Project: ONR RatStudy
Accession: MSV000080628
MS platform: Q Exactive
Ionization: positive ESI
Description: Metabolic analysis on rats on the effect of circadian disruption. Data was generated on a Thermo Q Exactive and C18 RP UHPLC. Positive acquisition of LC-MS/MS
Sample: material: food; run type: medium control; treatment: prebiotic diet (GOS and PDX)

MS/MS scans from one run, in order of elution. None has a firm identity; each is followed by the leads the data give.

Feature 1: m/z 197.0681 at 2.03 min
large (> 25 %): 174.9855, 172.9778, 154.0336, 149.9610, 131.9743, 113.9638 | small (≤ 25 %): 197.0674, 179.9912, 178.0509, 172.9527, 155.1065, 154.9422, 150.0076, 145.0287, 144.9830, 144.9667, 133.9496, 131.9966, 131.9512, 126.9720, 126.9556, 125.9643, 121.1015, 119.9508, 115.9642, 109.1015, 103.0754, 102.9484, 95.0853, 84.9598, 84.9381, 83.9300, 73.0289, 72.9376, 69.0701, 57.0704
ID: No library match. No formula scored well. Low-mass fragments fit 73.0289 C3H5O2+, 57.0704 C4H9+.

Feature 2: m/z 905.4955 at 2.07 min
large (> 25 %): 329.1816, 228.1349 [C10H18N3O3+], 201.1240 [C9H17N2O3+], 183.1131 [C9H15N2O2+], 173.1289 [C8H17N2O2+], 101.0711 [C4H9N2O+], 84.0446 [C4H6NO+], 74.0605 [C3H8NO+], 72.0811 [C4H10N+] | small (≤ 25 %): 714.0756, 581.0345, 478.4225, 428.2517, 416.0157, 355.2003, 311.1695, 200.1395 [C9H18N3O2+], 182.1290 [C9H16N3O+], 125.0663, 103.9017
ID: C38H69N10O15+; most likely C38H68N10O15 as [M+H]+. No structure assigned. (p = 0.72)

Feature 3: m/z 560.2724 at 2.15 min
large (> 25 %): 245.1126 [C10H17N2O5+], 169.0970 [C8H13N2O2+], 141.1021 [C7H13N2O+], 120.0810 [C8H10N+], 70.0655 [C4H8N+] | small (≤ 25 %): 392.1818 [C19H26N3O6+], 316.1651 [C17H22N3O3+], 298.1563, 246.1169, 217.1332 [C13H17N2O+], 174.8152, 170.1018, 148.0609, 121.0842, 57.9422
ID: [M+H]+ of C27H37N5O8; probably CC(N)C(=O)N1CCCC1C(=O)NC(Cc1ccccc1)C(=O)N1CCCC1C(=O)NC(CCC(=O)O)C(=O)O or a near isomer. Likely class: Polypeptides. (p = 0.76).
Structure candidates for C27H37N5O8 [M+H]+, most likely first: CC(N)C(=O)N1CCCC1C(=O)NC(Cc1ccccc1)C(=O)N1CCCC1C(=O)NC(CCC(=O)O)C(=O)O (0.76); none of these (0.24)
